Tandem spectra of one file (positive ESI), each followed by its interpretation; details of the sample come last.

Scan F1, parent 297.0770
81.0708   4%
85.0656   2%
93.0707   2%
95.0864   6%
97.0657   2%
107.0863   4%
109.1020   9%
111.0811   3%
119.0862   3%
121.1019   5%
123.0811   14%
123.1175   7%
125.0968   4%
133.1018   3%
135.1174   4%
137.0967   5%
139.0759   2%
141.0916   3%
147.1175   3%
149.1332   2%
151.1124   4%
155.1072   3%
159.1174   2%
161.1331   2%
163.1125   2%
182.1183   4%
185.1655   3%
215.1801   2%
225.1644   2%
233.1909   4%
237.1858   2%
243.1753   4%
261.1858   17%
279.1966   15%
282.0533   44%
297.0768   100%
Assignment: Fragments with one fitting formula: 141.0916 C8H13O2+, 111.0811 C7H11O+, 95.0864 C7H11+, 81.0708 C6H9+. It comes off at 370 s.

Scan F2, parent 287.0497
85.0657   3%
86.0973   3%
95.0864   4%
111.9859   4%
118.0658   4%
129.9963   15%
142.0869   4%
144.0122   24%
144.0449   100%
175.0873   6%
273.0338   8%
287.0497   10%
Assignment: [M+H]+ of C14H10N2O3S, probably methyl 2-(1H-indole-3-carbonyl)-1,3-thiazole-4-carboxylate, COC(=O)c1csc(C(=O)c2c[nH]c3ccccc23)n1. Class: Indoles and derivatives. It comes off at 370 s.
Possible structures for C14H10N2O3S [M+H]+ (probability): methyl 2-(1H-indole-3-carbonyl)-1,3-thiazole-4-carboxylate, COC(=O)c1csc(C(=O)c2c[nH]c3ccccc23)n1, p=0.88; not listed, p=0.12
Peak assignments: 287.0497 precursor; 273.0338 C13H9N2O3S+ loss of CH2; 144.0449 C9H6NO+ (*C(=O)c1c[nH]c2ccccc12); 144.0122 C5H6NO2S+ (*c1nc(C(=O)OC)cs1); 129.9963 C4H4NO2S+

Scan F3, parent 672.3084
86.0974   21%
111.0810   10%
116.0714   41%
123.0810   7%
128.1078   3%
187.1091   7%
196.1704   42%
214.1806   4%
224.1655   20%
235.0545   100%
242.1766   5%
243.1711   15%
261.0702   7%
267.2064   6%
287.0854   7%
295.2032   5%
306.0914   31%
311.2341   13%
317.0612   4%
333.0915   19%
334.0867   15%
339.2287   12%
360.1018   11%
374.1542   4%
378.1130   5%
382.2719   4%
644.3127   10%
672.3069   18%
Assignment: Fragments with one fitting formula: 123.0810 C8H11O+, 116.0714 C5H10NO2+, 111.0810 C7H11O+, 86.0974 C5H12N+. Tentative formulas, best first: C41H42N3O6+, score 0.20. It comes off at 370 s.

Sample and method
The study covers: Epicoccum, Bacillus
MS platform: Q Exactive
Study design: Crude extracts of fungal and bacterial strains isolated from citrus trees under high citrus greening (HLB) pressure were profiled by LC-MS. All strains inhibited Liberibacter crescens in vitro. The design has no replicated comparison groups.
Preparation in this study: Crude extracts of 1 L cultures grown for 1 week; analysed on a Q Exactive mass spectrometer.
Time: 1 week
Material: crude extract of culture
Study: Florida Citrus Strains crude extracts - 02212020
